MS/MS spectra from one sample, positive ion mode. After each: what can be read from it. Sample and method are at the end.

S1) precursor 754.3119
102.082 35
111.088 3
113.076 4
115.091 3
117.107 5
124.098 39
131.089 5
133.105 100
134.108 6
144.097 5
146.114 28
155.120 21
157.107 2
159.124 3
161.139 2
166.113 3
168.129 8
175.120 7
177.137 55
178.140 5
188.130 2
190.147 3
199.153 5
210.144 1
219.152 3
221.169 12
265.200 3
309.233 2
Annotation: No confident match or formula. RT 369 s.

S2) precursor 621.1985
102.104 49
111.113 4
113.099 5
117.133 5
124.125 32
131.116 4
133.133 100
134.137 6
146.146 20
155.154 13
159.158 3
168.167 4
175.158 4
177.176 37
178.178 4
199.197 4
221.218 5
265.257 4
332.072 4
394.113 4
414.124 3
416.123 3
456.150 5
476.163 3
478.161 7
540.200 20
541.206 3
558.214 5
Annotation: Low-mass fragments fit 155.154 C9H19N2+, 133.133 C6H17N2O+. RT 373 s.

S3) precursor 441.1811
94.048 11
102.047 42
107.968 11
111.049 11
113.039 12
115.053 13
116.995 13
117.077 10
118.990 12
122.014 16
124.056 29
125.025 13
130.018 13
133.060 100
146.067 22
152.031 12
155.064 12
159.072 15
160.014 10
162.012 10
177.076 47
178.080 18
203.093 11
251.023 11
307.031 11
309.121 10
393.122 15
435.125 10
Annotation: Neutral losses: C12H20O10 to 117.077. Low-mass fragments fit 113.039 C9H5+. RT 379 s.

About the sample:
Organism: Homo sapiens
MS platform: maXis
Method: aqueous extract, maXis
Material: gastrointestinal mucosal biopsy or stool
Study: Human dataset
